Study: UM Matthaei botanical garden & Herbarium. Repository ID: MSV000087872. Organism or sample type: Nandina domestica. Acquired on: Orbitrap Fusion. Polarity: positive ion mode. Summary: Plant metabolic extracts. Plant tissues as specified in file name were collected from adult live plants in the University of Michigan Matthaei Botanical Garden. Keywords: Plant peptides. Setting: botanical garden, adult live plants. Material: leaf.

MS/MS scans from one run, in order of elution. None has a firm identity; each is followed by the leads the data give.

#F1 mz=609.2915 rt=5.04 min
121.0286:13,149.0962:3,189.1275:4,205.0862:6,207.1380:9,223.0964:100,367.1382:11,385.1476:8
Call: Tentative composition C31H45O12+.
Fragment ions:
m/z 367.1382 C18H23O8+
m/z 223.0964 C12H15O4+
m/z 207.1380 C13H19O2+
m/z 205.0862 C12H13O3+
m/z 121.0286 C7H5O2+

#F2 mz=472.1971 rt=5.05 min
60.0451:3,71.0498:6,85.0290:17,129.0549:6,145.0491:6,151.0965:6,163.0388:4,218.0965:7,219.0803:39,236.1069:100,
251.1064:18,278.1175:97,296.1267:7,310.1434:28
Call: C25H30NO8+; most likely C25H29NO8 as [M+H]+. No structure assigned. A better scan would help confirm this.
Fragment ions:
m/z 310.1434 C19H20NO3+
m/z 278.1175 C18H16NO2+
m/z 251.1064 C17H15O2+
m/z 236.1069 C16H14NO+
m/z 219.0803 C16H11O+
m/z 218.0965 C16H12N+
m/z 151.0965 C6H15O4+
m/z 145.0491 C6H9O4+
m/z 129.0549 C6H9O3+
m/z 85.0290 C4H5O2+
m/z 71.0498 C4H7O+

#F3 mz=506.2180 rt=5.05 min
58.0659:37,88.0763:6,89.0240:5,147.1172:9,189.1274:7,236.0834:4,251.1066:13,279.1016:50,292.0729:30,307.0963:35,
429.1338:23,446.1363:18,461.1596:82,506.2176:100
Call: Neutral losses: C2H7N to 461.1596. Formula candidates: C29H32NO7+ 0.88. Top candidate: [M+H]+ of C29H31NO7. If C29H32NO7+: fragment formulas: 461.1596 C27H25O7+, 429.1338 C26H21O6+, 307.0963 C19H15O4+, 279.1016 C18H15O3+, 251.1066 C17H15O2+, 189.1274 C13H17O+, 147.1172 C11H15+, 89.0240 C3H5O3+, 88.0763 C4H10NO+, 58.0659 C3H8N+. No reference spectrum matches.

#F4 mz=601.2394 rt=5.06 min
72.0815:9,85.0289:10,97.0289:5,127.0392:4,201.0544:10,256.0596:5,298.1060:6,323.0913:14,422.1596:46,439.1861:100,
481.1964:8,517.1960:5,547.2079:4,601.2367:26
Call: Neutral losses: C6H10O5 to 439.1861. Low-mass fragments fit 85.0289 C4H5O2+, 72.0815 C4H10N+. Formula candidates: C30H37N2O11+ 0.40; C22H41N4O13S+ 0.14. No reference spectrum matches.

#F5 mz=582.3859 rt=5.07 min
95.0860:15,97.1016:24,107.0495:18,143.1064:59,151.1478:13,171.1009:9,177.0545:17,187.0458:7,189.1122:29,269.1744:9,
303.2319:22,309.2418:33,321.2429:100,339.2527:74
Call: Low-mass fragments fit 151.1478 C11H19+, 107.0495 C7H7O+, 97.1016 C7H13+, 95.0860 C7H11+. Formula: undetermined. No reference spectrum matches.

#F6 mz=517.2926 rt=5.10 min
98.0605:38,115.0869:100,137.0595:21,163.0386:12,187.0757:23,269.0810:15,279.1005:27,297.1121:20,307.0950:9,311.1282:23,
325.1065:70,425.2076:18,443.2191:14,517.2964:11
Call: Low-mass fragments fit 115.0869 C5H11N2O+, 98.0605 C5H8NO+. Formula: undetermined. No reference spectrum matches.

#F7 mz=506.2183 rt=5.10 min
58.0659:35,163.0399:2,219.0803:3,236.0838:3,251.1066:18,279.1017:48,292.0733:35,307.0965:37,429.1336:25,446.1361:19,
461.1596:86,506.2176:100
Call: Neutral losses: C2H7N to 461.1596. Formula candidates: C29H32NO7+ 0.88. Top candidate: [M+H]+ of C29H31NO7. If C29H32NO7+: main product ions: 461.1596 C27H25O7+, 429.1336 C26H21O6+, 307.0965 C19H15O4+, 279.1017 C18H15O3+, 251.1066 C17H15O2+, 58.0659 C3H8N+. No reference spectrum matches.

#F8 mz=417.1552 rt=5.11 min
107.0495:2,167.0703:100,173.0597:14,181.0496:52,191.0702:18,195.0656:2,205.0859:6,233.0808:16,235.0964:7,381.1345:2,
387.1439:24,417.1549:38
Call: Tentatively Ciwujiatone, COc1cc(C(=O)C2COC(c3cc(OC)c(O)c(OC)c3)C2CO)cc(OC)c1O (C22H26O9, [M+H-H2O]+). Likely class: Furanoid lignans.
Fragment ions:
m/z 417.1549 C22H25O8+ (precursor)
m/z 387.1439 C21H23O7+ loss of CH2O
m/z 235.0964 C13H15O4+
m/z 233.0808 C13H13O4+
m/z 205.0859 C12H13O3+
m/z 191.0702 C11H11O3+
m/z 181.0496 C9H9O4+
m/z 173.0597 C11H9O2+
m/z 167.0703 C9H11O3+
Candidates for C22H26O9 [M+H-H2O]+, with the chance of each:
0.60 Ciwujiatone, COc1cc(C(=O)C2COC(c3cc(OC)c(O)c(OC)c3)C2CO)cc(OC)c1O
0.03 COc1cc(C2OCC3C2COC3(O)c2cc(OC)c(O)c(OC)c2)cc(OC)c1O (in silico)
0.37 something else

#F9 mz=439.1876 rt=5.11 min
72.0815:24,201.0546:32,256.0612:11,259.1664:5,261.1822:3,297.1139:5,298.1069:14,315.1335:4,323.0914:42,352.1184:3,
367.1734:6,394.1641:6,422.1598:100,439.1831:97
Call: C24H27N2O6+; most likely C24H26N2O6 as [M+H]+. No structure assigned.
Fragment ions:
m/z 439.1831 C24H27N2O6+ (precursor)
m/z 422.1598 C24H24NO6+ loss of NH3
m/z 394.1641 C23H24NO5+ loss of CH3NO
m/z 323.0914 C19H15O5+
m/z 315.1335 C17H19N2O4+
m/z 298.1069 C17H16NO4+
m/z 297.1139 C18H17O4+
m/z 256.0612 C14H10NO4+
m/z 201.0546 C12H9O3+
m/z 72.0815 C4H10N+

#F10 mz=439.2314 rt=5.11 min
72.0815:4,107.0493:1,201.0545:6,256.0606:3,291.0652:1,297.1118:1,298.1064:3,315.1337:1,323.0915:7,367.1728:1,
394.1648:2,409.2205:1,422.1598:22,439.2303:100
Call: The ion is C21H36NaO8+. A better scan would help confirm this.

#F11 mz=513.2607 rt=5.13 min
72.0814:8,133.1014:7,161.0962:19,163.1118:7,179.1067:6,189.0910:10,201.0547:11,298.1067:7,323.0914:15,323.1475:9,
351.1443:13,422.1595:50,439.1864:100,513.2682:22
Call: Low-mass fragments fit 133.1014 C10H13+, 72.0814 C4H10N+. Formula: undetermined. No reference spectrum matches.

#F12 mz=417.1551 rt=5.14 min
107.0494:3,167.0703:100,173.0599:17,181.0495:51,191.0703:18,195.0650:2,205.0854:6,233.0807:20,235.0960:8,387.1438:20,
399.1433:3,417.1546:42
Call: Tentatively Ciwujiatone, COc1cc(C(=O)C2COC(c3cc(OC)c(O)c(OC)c3)C2CO)cc(OC)c1O (C22H26O9, [M+H-H2O]+). Likely class: Furanoid lignans.
Fragment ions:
m/z 417.1546 C22H25O8+ (precursor)
m/z 387.1438 C21H23O7+ loss of CH2O
m/z 235.0960 C13H15O4+
m/z 233.0807 C13H13O4+
m/z 205.0854 C12H13O3+
m/z 191.0703 C11H11O3+
m/z 181.0495 C9H9O4+
m/z 173.0599 C11H9O2+
m/z 167.0703 C9H11O3+
Candidates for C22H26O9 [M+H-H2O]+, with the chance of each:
0.60 Ciwujiatone, COc1cc(C(=O)C2COC(c3cc(OC)c(O)c(OC)c3)C2CO)cc(OC)c1O
0.03 COc1cc(C2OCC3C2COC3(O)c2cc(OC)c(O)c(OC)c2)cc(OC)c1O (in silico)
0.37 something else

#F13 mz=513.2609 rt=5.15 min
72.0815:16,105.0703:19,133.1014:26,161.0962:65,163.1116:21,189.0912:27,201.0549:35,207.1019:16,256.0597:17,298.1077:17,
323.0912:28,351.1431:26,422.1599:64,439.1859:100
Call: Low-mass fragments fit 133.1014 C10H13+, 105.0703 C8H9+, 72.0815 C4H10N+. Formula candidates: C28H37N2O7+ 0.34. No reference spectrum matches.

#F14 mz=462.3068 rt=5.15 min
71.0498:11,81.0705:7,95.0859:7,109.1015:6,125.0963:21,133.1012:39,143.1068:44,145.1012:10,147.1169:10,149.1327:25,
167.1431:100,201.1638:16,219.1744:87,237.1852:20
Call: C23H44NO8+; most likely C23H40O8 as [M+NH4]+. No structure assigned.
Fragment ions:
m/z 237.1852 C15H25O2+
m/z 219.1744 C15H23O+
m/z 201.1638 C15H21+
m/z 167.1431 C11H19O+
m/z 149.1327 C11H17+
m/z 147.1169 C11H15+
m/z 145.1012 C11H13+
m/z 143.1068 C8H15O2+
m/z 133.1012 C10H13+
m/z 125.0963 C8H13O+
m/z 109.1015 C8H13+
m/z 95.0859 C7H11+
m/z 81.0705 C6H9+
m/z 71.0498 C4H7O+

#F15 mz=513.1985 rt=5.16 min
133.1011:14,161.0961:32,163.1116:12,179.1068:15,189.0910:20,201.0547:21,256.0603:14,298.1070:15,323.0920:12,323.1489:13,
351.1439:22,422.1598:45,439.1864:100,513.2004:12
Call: Tentative composition C24H33O12+. A better scan would help confirm this.
Fragment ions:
m/z 513.2004 C24H33O12+ (precursor)
m/z 422.1598 C21H26O9+•
m/z 351.1439 C18H23O7+
m/z 323.1489 C17H23O6+
m/z 201.0547 C12H9O3+
m/z 189.0910 C12H13O2+
m/z 179.1068 C11H15O2+
m/z 163.1116 C11H15O+
m/z 161.0961 C11H13O+
m/z 133.1011 C10H13+

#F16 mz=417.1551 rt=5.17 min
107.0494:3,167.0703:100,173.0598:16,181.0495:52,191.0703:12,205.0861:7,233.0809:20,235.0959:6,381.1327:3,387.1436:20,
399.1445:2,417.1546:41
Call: Tentatively Ciwujiatone, COc1cc(C(=O)C2COC(c3cc(OC)c(O)c(OC)c3)C2CO)cc(OC)c1O (C22H26O9, [M+H-H2O]+). Likely class: Furanoid lignans.
Fragment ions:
m/z 417.1546 C22H25O8+ (precursor)
m/z 387.1436 C21H23O7+ loss of CH2O
m/z 235.0959 C13H15O4+
m/z 233.0809 C13H13O4+
m/z 205.0861 C12H13O3+
m/z 191.0703 C11H11O3+
m/z 181.0495 C9H9O4+
m/z 173.0598 C11H9O2+
m/z 167.0703 C9H11O3+
Candidates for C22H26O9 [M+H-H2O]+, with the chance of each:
0.60 Ciwujiatone, COc1cc(C(=O)C2COC(c3cc(OC)c(O)c(OC)c3)C2CO)cc(OC)c1O
0.03 COc1cc(C2OCC3C2COC3(O)c2cc(OC)c(O)c(OC)c2)cc(OC)c1O (in silico)
0.37 something else

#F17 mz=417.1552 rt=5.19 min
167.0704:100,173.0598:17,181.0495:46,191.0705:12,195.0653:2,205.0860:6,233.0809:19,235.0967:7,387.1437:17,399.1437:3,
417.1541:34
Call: Tentatively Ciwujiatone, COc1cc(C(=O)C2COC(c3cc(OC)c(O)c(OC)c3)C2CO)cc(OC)c1O (C22H26O9, [M+H-H2O]+). Likely class: Furanoid lignans.
Fragment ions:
m/z 417.1541 C22H25O8+ (precursor)
m/z 387.1437 C21H23O7+ loss of CH2O
m/z 235.0967 C13H15O4+
m/z 233.0809 C13H13O4+
m/z 205.0860 C12H13O3+
m/z 191.0705 C11H11O3+
m/z 181.0495 C9H9O4+
m/z 173.0598 C11H9O2+
m/z 167.0704 C9H11O3+
Candidates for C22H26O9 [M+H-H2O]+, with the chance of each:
0.60 Ciwujiatone, COc1cc(C(=O)C2COC(c3cc(OC)c(O)c(OC)c3)C2CO)cc(OC)c1O
0.03 COc1cc(C2OCC3C2COC3(O)c2cc(OC)c(O)c(OC)c2)cc(OC)c1O (in silico)
0.37 something else

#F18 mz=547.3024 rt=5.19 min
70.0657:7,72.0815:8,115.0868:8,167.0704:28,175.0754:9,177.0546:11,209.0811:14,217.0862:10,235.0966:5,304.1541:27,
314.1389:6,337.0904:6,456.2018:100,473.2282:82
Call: Low-mass fragments fit 115.0868 C5H11N2O+, 72.0815 C4H10N+, 70.0657 C4H8N+. Formula: undetermined. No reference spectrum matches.

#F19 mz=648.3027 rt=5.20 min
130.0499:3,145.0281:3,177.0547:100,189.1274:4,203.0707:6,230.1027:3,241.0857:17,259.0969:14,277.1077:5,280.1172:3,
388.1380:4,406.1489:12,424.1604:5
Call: Tentative composition C33H46NO12+.
Fragment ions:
m/z 424.1604 C20H26NO9+
m/z 406.1489 C20H24NO8+
m/z 388.1380 C20H22NO7+
m/z 277.1077 C15H17O5+
m/z 259.0969 C15H15O4+
m/z 241.0857 C15H13O3+
m/z 203.0707 C12H11O3+
m/z 189.1274 C13H17O+
m/z 177.0547 C10H9O3+

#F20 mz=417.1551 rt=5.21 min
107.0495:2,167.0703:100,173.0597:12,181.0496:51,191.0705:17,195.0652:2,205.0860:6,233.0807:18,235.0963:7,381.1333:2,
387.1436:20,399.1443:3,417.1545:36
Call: Tentatively Ciwujiatone, COc1cc(C(=O)C2COC(c3cc(OC)c(O)c(OC)c3)C2CO)cc(OC)c1O (C22H26O9, [M+H-H2O]+). Likely class: Furanoid lignans.
Fragment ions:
m/z 417.1545 C22H25O8+ (precursor)
m/z 387.1436 C21H23O7+ loss of CH2O
m/z 235.0963 C13H15O4+
m/z 233.0807 C13H13O4+
m/z 205.0860 C12H13O3+
m/z 191.0705 C11H11O3+
m/z 181.0496 C9H9O4+
m/z 173.0597 C11H9O2+
m/z 167.0703 C9H11O3+
Candidates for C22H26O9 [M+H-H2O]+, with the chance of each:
0.60 Ciwujiatone, COc1cc(C(=O)C2COC(c3cc(OC)c(O)c(OC)c3)C2CO)cc(OC)c1O
0.03 COc1cc(C2OCC3C2COC3(O)c2cc(OC)c(O)c(OC)c2)cc(OC)c1O (in silico)
0.37 something else

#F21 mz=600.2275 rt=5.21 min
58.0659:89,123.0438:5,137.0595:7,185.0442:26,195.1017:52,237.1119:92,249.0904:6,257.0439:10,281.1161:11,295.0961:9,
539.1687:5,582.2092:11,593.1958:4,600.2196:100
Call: Low-mass fragments fit 58.0659 C3H8N+. Formula candidates: C27H38NO14+ 0.30; C31H38NO9S+ 0.17. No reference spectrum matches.

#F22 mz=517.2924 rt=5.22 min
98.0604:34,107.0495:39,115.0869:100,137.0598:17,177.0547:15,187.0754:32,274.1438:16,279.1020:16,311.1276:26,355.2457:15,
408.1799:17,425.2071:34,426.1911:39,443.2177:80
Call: Low-mass fragments fit 115.0869 C5H11N2O+, 107.0495 C7H7O+, 98.0604 C5H8NO+. Formula: undetermined. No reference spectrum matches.

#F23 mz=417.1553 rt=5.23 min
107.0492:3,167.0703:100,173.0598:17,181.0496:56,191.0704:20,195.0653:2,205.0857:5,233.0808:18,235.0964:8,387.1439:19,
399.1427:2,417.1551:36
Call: Tentatively Ciwujiatone, COc1cc(C(=O)C2COC(c3cc(OC)c(O)c(OC)c3)C2CO)cc(OC)c1O (C22H26O9, [M+H-H2O]+). Likely class: Furanoid lignans.
Fragment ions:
m/z 417.1551 C22H25O8+ (precursor)
m/z 387.1439 C21H23O7+ loss of CH2O
m/z 235.0964 C13H15O4+
m/z 233.0808 C13H13O4+
m/z 205.0857 C12H13O3+
m/z 191.0704 C11H11O3+
m/z 181.0496 C9H9O4+
m/z 173.0598 C11H9O2+
m/z 167.0703 C9H11O3+
Candidates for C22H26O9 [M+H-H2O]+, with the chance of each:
0.60 Ciwujiatone, COc1cc(C(=O)C2COC(c3cc(OC)c(O)c(OC)c3)C2CO)cc(OC)c1O
0.03 COc1cc(C2OCC3C2COC3(O)c2cc(OC)c(O)c(OC)c2)cc(OC)c1O (in silico)
0.37 something else

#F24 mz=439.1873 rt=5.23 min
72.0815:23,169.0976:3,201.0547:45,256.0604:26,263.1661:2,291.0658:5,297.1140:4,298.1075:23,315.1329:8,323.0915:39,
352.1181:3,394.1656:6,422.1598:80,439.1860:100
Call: C24H27N2O6+; most likely C24H26N2O6 as [M+H]+. No structure assigned.
Fragment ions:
m/z 439.1860 C24H27N2O6+ (precursor)
m/z 422.1598 C24H24NO6+ loss of NH3
m/z 394.1656 C23H24NO5+ loss of CH3NO
m/z 352.1181 C20H18NO5+ loss of C4H9NO
m/z 323.0915 C19H15O5+
m/z 315.1329 C17H19N2O4+
m/z 298.1075 C17H16NO4+
m/z 297.1140 C18H17O4+
m/z 291.0658 C18H11O4+
m/z 256.0604 C14H10NO4+
m/z 201.0547 C12H9O3+
m/z 72.0815 C4H10N+

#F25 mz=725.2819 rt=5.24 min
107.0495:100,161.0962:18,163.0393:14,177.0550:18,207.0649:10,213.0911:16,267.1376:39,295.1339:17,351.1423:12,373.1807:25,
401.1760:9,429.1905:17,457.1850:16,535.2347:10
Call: Tentative composition C29H50NaO19+. Another ion of the same compound would help confirm this.
Fragment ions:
m/z 535.2347 C22H40NaO13+
m/z 373.1807 C25H25O3+
m/z 351.1423 C16H24NaO7+
m/z 295.1339 C19H19O3+
m/z 267.1376 C18H19O2+
m/z 213.0911 C14H13O2+
m/z 207.0649 C11H11O4+
m/z 177.0550 C10H9O3+
m/z 163.0393 C9H7O3+
m/z 161.0962 C11H13O+
m/z 107.0495 C7H7O+

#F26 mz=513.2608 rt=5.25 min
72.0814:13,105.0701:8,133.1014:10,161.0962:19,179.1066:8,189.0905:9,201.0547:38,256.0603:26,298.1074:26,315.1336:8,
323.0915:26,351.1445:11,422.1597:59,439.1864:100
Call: Low-mass fragments fit 133.1014 C10H13+, 105.0701 C8H9+, 72.0814 C4H10N+. Formula candidates: C28H37N2O7+ 0.32. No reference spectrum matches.

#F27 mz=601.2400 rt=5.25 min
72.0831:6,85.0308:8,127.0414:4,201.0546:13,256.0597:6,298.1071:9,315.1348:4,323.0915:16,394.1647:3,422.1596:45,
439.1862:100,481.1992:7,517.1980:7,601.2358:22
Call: Neutral losses: C6H10O5 to 439.1862. Formula candidates: C30H37N2O11+ 0.13. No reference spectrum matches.

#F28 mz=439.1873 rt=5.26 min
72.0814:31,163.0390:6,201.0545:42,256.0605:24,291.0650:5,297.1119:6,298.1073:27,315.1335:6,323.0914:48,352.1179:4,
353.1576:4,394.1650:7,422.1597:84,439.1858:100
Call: C24H27N2O6+; most likely C24H26N2O6 as [M+H]+. No structure assigned.
Fragment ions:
m/z 439.1858 C24H27N2O6+ (precursor)
m/z 422.1597 C24H24NO6+ loss of NH3
m/z 394.1650 C23H24NO5+ loss of CH3NO
m/z 352.1179 C20H18NO5+ loss of C4H9NO
m/z 323.0914 C19H15O5+
m/z 315.1335 C17H19N2O4+
m/z 298.1073 C17H16NO4+
m/z 297.1119 C18H17O4+
m/z 291.0650 C18H11O4+
m/z 256.0605 C14H10NO4+
m/z 201.0545 C12H9O3+
m/z 163.0390 C9H7O3+
m/z 72.0814 C4H10N+

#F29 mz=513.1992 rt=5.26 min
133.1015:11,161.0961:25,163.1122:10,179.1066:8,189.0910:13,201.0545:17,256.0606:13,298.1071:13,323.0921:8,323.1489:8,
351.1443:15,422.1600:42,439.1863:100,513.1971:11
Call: Tentative composition C24H33O12+. A better scan would help confirm this.
